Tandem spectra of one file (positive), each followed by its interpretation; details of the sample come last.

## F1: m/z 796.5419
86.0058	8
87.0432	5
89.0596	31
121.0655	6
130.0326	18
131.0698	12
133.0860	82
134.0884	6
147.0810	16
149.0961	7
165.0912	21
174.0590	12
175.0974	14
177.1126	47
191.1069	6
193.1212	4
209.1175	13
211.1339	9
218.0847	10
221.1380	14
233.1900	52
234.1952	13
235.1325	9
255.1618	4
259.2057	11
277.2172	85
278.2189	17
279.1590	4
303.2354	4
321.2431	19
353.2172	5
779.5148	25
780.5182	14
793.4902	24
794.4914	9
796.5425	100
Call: C40H78NO14+; most likely C40H74O14 as [M+NH4]+. No structure assigned. Observed at 446 s.
Structure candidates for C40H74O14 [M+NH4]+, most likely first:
  Triton X-100.13, CC(C)(C)CC(C)(C)c1ccc(OCCOCCOCCOCCOCCOCCOCCOCCOCCOCCOCCOCCOCCO)cc1: 0.27
  CCCCCCCCc1ccc(OCCOCCOCCOCCOCCOCCOCCOCCOCCOCCOCCOCCOCCO)cc1: 0.13
  not listed: 0.60
Annotated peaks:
  87.0432 = C4H7O2+
  89.0596 = C4H9O2+
  121.0655 = C8H9O+
  149.0961 = C10H13O+
  191.1069 = C12H15O2+
  193.1212 = C12H17O2+
  209.1175 = C12H17O3+
  211.1339 = C12H19O3+
  235.1325 = C14H19O3+
  259.2057 = C18H27O+
  277.2172 = C18H29O2+
  279.1590 = C16H23O4+
  303.2354 = C20H31O2+
  321.2431 = C20H33O3+
  353.2172 = C16H33O8+
  779.5148 = C40H75O14+ (NH3 lost)
  780.5182 = C39H74NO14+ (CH4 lost)
  796.5425 = C40H78NO14+ precursor

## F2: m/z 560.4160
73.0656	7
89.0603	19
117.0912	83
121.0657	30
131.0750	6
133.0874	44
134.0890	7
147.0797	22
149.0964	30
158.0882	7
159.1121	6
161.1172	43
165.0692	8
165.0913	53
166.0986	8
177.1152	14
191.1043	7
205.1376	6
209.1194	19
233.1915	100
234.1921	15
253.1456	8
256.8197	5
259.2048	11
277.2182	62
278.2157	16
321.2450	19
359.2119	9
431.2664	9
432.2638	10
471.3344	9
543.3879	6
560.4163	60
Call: C30H58NO8+; most likely C30H54O8 as [M+NH4]+. No structure assigned. This scan alone may not settle the call. Observed at 454 s.
Annotated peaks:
  73.0656 = C4H9O+
  117.0912 = C6H13O2+
  121.0657 = C8H9O+
  149.0964 = C10H13O+
  161.1172 = C8H17O3+
  165.0692 = C13H9+
  209.1194 = C12H17O3+
  253.1456 = C14H21O4+
  259.2048 = C18H27O+
  277.2182 = C18H29O2+
  431.2664 = C22H39O8+
  432.2638 = C21H38NO8+
  471.3344 = C26H47O7+ (C4H11NO lost)
  543.3879 = C30H55O8+ (NH3 lost)
  560.4163 = C30H58NO8+ precursor

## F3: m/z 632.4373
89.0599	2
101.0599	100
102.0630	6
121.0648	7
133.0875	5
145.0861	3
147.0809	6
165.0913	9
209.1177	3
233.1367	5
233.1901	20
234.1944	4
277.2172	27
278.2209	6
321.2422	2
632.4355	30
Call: Tentatively CCCCCCCCc1ccc(OCCOCCOCCOCCOCCOCCOCCOCCC(=O)OCC)cc1 or a related isomer (C33H58O10, [M+NH4]+). Observed at 456 s.
Structure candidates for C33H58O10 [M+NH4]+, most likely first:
  CCC(=O)OCCOCCOCCOCCOCCOCCOCCOCCOc1ccc(C(C)(C)CC(C)(C)C)cc1 (in silico): 0.08
  CCCCCCCCc1ccc(OCCOCCOCCOCCOCCOCCOCCOCCC(=O)OCC)cc1: 0.03
  not listed: 0.89
Annotated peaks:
  101.0599 = C5H9O2+
  121.0648 = C8H9O+
  277.2172 = C18H29O2+
  632.4355 = C33H62NO10+ precursor

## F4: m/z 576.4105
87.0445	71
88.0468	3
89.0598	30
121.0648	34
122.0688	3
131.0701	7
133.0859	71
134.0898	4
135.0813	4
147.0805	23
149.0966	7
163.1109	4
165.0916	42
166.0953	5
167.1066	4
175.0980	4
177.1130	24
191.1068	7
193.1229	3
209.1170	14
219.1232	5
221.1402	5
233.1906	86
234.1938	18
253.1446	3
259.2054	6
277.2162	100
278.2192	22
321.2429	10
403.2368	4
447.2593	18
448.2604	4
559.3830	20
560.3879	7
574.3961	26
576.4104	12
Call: [M+NH4]+ of C30H54O9; best candidate, uncertain: Anapoe-X-114, CC(C)(C)CC(C)(C)c1ccc(OCCOCCOCCOCCOCCOCCOCCOCCO)cc1. Observed at 440 s.
Structure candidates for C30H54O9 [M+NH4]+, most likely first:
  Anapoe-X-114, CC(C)(C)CC(C)(C)c1ccc(OCCOCCOCCOCCOCCOCCOCCOCCO)cc1: 0.57
  not listed: 0.43
Annotated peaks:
  87.0445 = C4H7O2+
  89.0598 = C4H9O2+
  121.0648 = C8H9O+
  135.0813 = C9H11O+
  149.0966 = C10H13O+
  163.1109 = C11H15O+
  167.1066 = C10H15O2+
  191.1068 = C12H15O2+
  209.1170 = C12H17O3+
  219.1232 = C10H19O5+
  259.2054 = C18H27O+
  277.2162 = C18H29O2+
  447.2593 = C22H39O9+
  559.3830 = C30H55O9+ (NH3 lost)
  576.4104 = C30H58NO9+ precursor

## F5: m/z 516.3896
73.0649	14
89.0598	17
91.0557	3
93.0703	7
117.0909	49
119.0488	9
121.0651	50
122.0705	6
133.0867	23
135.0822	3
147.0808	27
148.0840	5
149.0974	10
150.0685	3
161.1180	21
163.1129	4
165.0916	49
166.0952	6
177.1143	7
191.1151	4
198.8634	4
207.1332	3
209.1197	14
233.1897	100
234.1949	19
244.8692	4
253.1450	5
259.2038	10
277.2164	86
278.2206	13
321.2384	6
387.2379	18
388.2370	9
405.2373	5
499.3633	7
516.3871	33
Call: Ion formula probably C28H54NO7+. Observed at 455 s.
Annotated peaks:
  73.0649 = C4H9O+
  93.0703 = C7H9+
  117.0909 = C6H13O2+
  119.0488 = C8H7O+
  121.0651 = C8H9O+
  149.0974 = C10H13O+
  161.1180 = C8H17O3+
  253.1450 = C14H21O4+
  277.2164 = C18H29O2+
  387.2379 = C20H35O7+
  388.2370 = C19H34NO7+
  499.3633 = C28H51O7+ (NH3 lost)
  516.3871 = C28H54NO7+ precursor

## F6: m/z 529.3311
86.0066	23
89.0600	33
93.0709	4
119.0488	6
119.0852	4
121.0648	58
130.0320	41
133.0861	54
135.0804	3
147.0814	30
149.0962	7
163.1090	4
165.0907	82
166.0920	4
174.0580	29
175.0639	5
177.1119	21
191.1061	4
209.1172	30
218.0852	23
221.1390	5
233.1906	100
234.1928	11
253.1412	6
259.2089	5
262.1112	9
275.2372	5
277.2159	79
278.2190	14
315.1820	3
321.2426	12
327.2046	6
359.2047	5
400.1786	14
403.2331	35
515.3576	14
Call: By mass alone: 89.0600 C4H9O2+. Ranked ion formulas (unconfirmed): C27H49N2O6S+ (97% of fragment height). Observed at 457 s.

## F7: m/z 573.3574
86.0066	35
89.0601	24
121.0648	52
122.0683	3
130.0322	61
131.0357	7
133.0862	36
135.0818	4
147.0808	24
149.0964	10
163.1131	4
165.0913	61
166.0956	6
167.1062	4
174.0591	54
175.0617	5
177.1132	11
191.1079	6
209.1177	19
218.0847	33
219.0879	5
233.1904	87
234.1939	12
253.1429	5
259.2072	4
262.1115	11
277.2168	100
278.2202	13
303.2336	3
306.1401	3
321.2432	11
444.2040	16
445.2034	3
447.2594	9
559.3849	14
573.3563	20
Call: C29H53N2O7S+; most likely C29H49NO7S as [M+NH4]+. No structure assigned. Observed at 453 s.
Annotated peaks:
  86.0066 = C3H4NS+
  121.0648 = C8H9O+
  130.0322 = C5H8NOS+
  135.0818 = C9H11O+
  149.0964 = C10H13O+
  167.1062 = C10H15O2+
  174.0591 = C7H12NO2S+
  191.1079 = C12H15O2+
  209.1177 = C12H17O3+
  218.0847 = C9H16NO3S+
  253.1429 = C14H21O4+
  262.1115 = C11H20NO4S+
  277.2168 = C18H29O2+
  321.2432 = C20H33O3+
  444.2040 = C21H34NO7S+
  447.2594 = C26H39O4S+
  573.3563 = C29H53N2O7S+ precursor

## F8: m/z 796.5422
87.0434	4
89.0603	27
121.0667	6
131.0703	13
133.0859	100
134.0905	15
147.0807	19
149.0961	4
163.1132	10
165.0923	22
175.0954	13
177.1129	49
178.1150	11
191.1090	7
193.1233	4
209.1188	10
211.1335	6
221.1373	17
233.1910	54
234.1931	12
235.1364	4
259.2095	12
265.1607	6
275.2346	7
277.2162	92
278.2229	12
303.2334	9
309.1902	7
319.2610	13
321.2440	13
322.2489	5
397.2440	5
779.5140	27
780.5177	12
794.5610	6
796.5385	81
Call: C40H78NO14+; most likely C40H74O14 as [M+NH4]+. No structure assigned. Observed at 457 s.
Structure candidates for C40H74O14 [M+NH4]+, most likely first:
  Triton X-100.13, CC(C)(C)CC(C)(C)c1ccc(OCCOCCOCCOCCOCCOCCOCCOCCOCCOCCOCCOCCOCCO)cc1: 0.27
  CCCCCCCCc1ccc(OCCOCCOCCOCCOCCOCCOCCOCCOCCOCCOCCOCCOCCO)cc1: 0.13
  not listed: 0.60
Annotated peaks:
  87.0434 = C4H7O2+
  89.0603 = C4H9O2+
  149.0961 = C10H13O+
  163.1132 = C11H15O+
  193.1233 = C12H17O2+
  209.1188 = C12H17O3+
  211.1335 = C12H19O3+
  265.1607 = C19H21O+
  277.2162 = C18H29O2+
  303.2334 = C20H31O2+
  309.1902 = C14H29O7+
  321.2440 = C20H33O3+
  397.2440 = C18H37O9+
  779.5140 = C40H75O14+ (NH3 lost)
  796.5385 = C40H78NO14+ precursor

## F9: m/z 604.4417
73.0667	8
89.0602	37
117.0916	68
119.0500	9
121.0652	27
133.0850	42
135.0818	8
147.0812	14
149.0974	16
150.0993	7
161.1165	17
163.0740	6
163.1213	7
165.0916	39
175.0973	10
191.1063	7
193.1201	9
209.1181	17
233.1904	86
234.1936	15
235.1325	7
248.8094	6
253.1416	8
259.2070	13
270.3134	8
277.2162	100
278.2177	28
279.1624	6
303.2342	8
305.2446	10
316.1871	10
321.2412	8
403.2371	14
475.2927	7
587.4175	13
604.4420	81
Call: C32H62NO9+; most likely C32H58O9 as [M+NH4]+. No structure assigned. This scan alone may not settle the call. Observed at 451 s.
Annotated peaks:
  117.0916 = C6H13O2+
  119.0500 = C8H7O+
  121.0652 = C8H9O+
  135.0818 = C9H11O+
  149.0974 = C10H13O+
  161.1165 = C8H17O3+
  191.1063 = C12H15O2+
  209.1181 = C12H17O3+
  235.1325 = C14H19O3+
  259.2070 = C18H27O+
  277.2162 = C18H29O2+
  303.2342 = C20H31O2+
  321.2412 = C20H33O3+
  403.2371 = C20H35O8+
  475.2927 = C24H43O9+
  587.4175 = C32H59O9+ (NH3 lost)
  604.4420 = C32H62NO9+ precursor

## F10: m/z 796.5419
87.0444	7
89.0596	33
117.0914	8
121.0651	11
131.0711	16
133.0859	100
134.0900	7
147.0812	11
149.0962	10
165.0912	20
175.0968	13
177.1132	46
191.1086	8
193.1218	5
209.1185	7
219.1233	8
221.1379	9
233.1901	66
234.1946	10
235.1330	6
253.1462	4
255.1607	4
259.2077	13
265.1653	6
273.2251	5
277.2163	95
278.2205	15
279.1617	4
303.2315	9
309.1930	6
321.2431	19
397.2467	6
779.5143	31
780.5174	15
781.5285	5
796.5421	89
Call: Tentatively Triton X-100.13, CC(C)(C)CC(C)(C)c1ccc(OCCOCCOCCOCCOCCOCCOCCOCCOCCOCCOCCOCCOCCO)cc1 or a related isomer (C40H74O14, [M+NH4]+). Likely class: Benzene and substituted derivatives. Observed at 440 s.
Structure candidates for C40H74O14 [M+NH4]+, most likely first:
  Triton X-100.13, CC(C)(C)CC(C)(C)c1ccc(OCCOCCOCCOCCOCCOCCOCCOCCOCCOCCOCCOCCOCCO)cc1: 0.33
  CCCCCCCCc1ccc(OCCOCCOCCOCCOCCOCCOCCOCCOCCOCCOCCOCCOCCO)cc1: 0.11
  not listed: 0.56
Annotated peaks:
  87.0444 = C4H7O2+
  89.0596 = C4H9O2+
  117.0914 = C6H13O2+
  121.0651 = C8H9O+
  149.0962 = C10H13O+
  191.1086 = C12H15O2+
  193.1218 = C12H17O2+
  209.1185 = C12H17O3+
  219.1233 = C10H19O5+
  235.1330 = C14H19O3+
  255.1607 = C14H23O4+
  259.2077 = C18H27O+
  265.1653 = C12H25O6+
  277.2163 = C18H29O2+
  303.2315 = C20H31O2+
  309.1930 = C14H29O7+
  321.2431 = C20H33O3+
  779.5143 = C40H75O14+ (NH3 lost)
  796.5421 = C40H78NO14+ precursor

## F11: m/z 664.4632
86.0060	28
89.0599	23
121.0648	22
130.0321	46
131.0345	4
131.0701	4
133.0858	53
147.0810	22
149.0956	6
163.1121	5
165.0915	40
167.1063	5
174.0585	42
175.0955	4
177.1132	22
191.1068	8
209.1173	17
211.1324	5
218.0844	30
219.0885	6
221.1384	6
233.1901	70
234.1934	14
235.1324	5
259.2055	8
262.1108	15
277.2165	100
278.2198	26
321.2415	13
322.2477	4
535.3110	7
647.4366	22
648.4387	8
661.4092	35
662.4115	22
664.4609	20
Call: Tentatively Oxtoxynol-10, CC(C)(C)CC(C)(C)c1ccc(OCCOCCOCCOCCOCCOCCOCCOCCOCCOCCO)cc1 or a related isomer (C34H62O11, [M+NH4]+). Observed at 448 s.
Structure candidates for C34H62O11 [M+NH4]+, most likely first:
  Oxtoxynol-10, CC(C)(C)CC(C)(C)c1ccc(OCCOCCOCCOCCOCCOCCOCCOCCOCCOCCO)cc1: 0.21
  CCCCCCCCc1ccc(OCCOCCOCCOCCOCCOCCOCCOCCOCCOCCO)cc1: 0.06
  CCCCCC(C)(C)c1ccc(OCCOCCOCCOCCOCCOCCOCCOCCOCCOCCO)cc1: 0.04
  not listed: 0.69
Annotated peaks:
  89.0599 = C4H9O2+
  121.0648 = C8H9O+
  149.0956 = C10H13O+
  163.1121 = C11H15O+
  167.1063 = C10H15O2+
  191.1068 = C12H15O2+
  209.1173 = C12H17O3+
  211.1324 = C12H19O3+
  235.1324 = C14H19O3+
  259.2055 = C18H27O+
  277.2165 = C18H29O2+
  321.2415 = C20H33O3+
  535.3110 = C26H47O11+
  647.4366 = C34H63O11+ (NH3 lost)
  664.4609 = C34H66NO11+ precursor

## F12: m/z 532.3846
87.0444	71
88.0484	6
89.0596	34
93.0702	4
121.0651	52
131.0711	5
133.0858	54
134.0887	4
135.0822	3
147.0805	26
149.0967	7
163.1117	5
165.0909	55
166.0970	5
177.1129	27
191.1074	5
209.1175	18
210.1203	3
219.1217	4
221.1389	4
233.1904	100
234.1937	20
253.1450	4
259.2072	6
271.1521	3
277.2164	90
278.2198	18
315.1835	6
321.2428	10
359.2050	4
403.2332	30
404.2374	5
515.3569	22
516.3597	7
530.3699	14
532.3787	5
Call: Likely CC(C)(C)CC(C)(C)c1ccc(OCCOCCOCCOCCOCCOCCOCCO)cc1 (C28H50O8, [M+NH4]+). Observed at 442 s.
Structure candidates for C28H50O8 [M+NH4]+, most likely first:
  CC(C)(C)CC(C)(C)c1ccc(OCCOCCOCCOCCOCCOCCOCCO)cc1: 0.75
  not listed: 0.25
Annotated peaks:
  87.0444 = C4H7O2+
  121.0651 = C8H9O+
  149.0967 = C10H13O+
  163.1117 = C11H15O+
  191.1074 = C12H15O2+
  209.1175 = C12H17O3+
  253.1450 = C14H21O4+
  259.2072 = C18H27O+
  277.2164 = C18H29O2+ (piece *CCOCCOc1ccc(C(C)(C)CC(C)(C)C)cc1)
  315.1835 = C16H27O6+
  403.2332 = C20H35O8+ (piece *c1ccc(OCCOCCOCCOCCOCCOCCOCCO)cc1)
  515.3569 = C28H51O8+ (NH3 lost)

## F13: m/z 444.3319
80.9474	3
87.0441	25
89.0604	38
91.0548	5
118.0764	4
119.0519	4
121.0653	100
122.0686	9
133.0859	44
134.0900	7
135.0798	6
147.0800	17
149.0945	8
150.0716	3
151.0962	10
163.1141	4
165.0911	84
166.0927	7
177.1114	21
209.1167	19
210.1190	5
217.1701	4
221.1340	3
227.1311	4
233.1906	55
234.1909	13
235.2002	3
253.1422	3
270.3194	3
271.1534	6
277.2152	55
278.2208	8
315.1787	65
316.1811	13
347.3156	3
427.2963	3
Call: [M+NH4]+ of C24H42O6; best candidate, uncertain: CC(C)(C)CC(C)(C)c1ccc(OCCOCCOCCOCCOCCO)cc1. Observed at 449 s.
Structure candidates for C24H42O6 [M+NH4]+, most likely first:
  CC(C)(C)CC(C)(C)c1ccc(OCCOCCOCCOCCOCCO)cc1: 0.67
  CCCCCC(C)(C)c1ccc(OCCOCCOCCOCCOCCO)cc1: 0.04
  not listed: 0.29
Annotated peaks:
  87.0441 = C4H7O2+
  91.0548 = C7H7+
  121.0653 = C8H9O+
  135.0798 = C9H11O+
  151.0962 = C6H15O4+
  209.1167 = C12H17O3+
  271.1534 = C14H23O5+
  315.1787 = C16H27O6+

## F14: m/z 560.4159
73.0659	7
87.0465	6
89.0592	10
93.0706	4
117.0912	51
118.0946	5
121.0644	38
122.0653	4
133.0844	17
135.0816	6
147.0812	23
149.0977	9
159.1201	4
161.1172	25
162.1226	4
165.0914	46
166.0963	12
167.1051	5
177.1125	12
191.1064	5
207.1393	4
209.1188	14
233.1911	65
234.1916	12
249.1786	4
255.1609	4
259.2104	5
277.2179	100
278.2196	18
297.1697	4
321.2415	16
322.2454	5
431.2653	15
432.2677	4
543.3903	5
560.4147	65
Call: C30H58NO8+; most likely C30H54O8 as [M+NH4]+. No structure assigned. This scan alone may not settle the call. Observed at 452 s.
Annotated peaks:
  73.0659 = C4H9O+
  117.0912 = C6H13O2+
  121.0644 = C8H9O+
  135.0816 = C9H11O+
  149.0977 = C10H13O+
  161.1172 = C8H17O3+
  191.1064 = C12H15O2+
  207.1393 = C13H19O2+
  209.1188 = C12H17O3+
  277.2179 = C18H29O2+
  297.1697 = C16H25O5+
  431.2653 = C22H39O8+
  543.3903 = C30H55O8+ (NH3 lost)
  560.4147 = C30H58NO8+ precursor

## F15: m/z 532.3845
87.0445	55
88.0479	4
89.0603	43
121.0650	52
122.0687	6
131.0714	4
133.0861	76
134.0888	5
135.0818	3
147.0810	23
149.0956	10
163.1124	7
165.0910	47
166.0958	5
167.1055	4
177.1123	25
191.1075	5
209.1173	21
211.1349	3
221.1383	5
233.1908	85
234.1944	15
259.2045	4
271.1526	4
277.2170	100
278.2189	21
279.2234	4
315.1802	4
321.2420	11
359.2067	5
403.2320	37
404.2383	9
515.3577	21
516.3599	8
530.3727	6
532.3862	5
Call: Likely CC(C)(C)CC(C)(C)c1ccc(OCCOCCOCCOCCOCCOCCOCCO)cc1 (C28H50O8, [M+NH4]+). Likely class: Benzene and substituted derivatives. Observed at 443 s.
Structure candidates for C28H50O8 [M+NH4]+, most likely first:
  CC(C)(C)CC(C)(C)c1ccc(OCCOCCOCCOCCOCCOCCOCCO)cc1: 0.76
  not listed: 0.24
Annotated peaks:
  87.0445 = C4H7O2+
  121.0650 = C8H9O+
  149.0956 = C10H13O+
  163.1124 = C11H15O+
  191.1075 = C12H15O2+
  209.1173 = C12H17O3+
  277.2170 = C18H29O2+ (piece *CCOCCOc1ccc(C(C)(C)CC(C)(C)C)cc1)
  315.1802 = C16H27O6+
  359.2067 = C18H31O7+
  403.2320 = C20H35O8+ (piece *c1ccc(OCCOCCOCCOCCOCCOCCOCCO)cc1)
  515.3577 = C28H51O8+ (NH3 lost)
  532.3862 = C28H54NO8+ precursor

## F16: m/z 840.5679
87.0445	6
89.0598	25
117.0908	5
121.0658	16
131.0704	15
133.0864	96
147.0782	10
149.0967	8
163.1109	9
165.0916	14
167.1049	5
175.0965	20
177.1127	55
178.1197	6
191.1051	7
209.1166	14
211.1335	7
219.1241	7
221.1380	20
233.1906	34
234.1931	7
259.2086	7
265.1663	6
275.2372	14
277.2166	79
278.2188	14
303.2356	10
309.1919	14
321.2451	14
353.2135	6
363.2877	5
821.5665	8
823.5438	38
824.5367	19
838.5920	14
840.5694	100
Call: C42H82NO15+; most likely C42H78O15 as [M+NH4]+. No structure assigned. Observed at 454 s.
Structure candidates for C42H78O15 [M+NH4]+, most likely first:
  Triton X-100.14, CC(C)(C)CC(C)(C)c1ccc(OCCOCCOCCOCCOCCOCCOCCOCCOCCOCCOCCOCCOCCOCCO)cc1: 0.45
  CCCCCCCCc1ccc(OCCOCCOCCOCCOCCOCCOCCOCCOCCOCCOCCOCCOCCOCCO)cc1: 0.15
  not listed: 0.40
Annotated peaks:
  87.0445 = C4H7O2+
  89.0598 = C4H9O2+
  117.0908 = C6H13O2+
  121.0658 = C8H9O+
  149.0967 = C10H13O+
  163.1109 = C11H15O+
  209.1166 = C12H17O3+
  211.1335 = C12H19O3+
  219.1241 = C10H19O5+
  259.2086 = C18H27O+
  265.1663 = C12H25O6+
  275.2372 = C19H31O+
  277.2166 = C18H29O2+
  309.1919 = C14H29O7+
  321.2451 = C20H33O3+
  353.2135 = C23H29O3+
  363.2877 = C23H39O3+
  823.5438 = C42H79O15+ (NH3 lost)
  824.5367 = C41H78NO15+ (CH4 lost)
  840.5694 = C42H82NO15+ precursor

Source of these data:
MS platform: maXis
Run type: blank
Method: C18 RP-UHPLC, Bruker maXis Impact
Project: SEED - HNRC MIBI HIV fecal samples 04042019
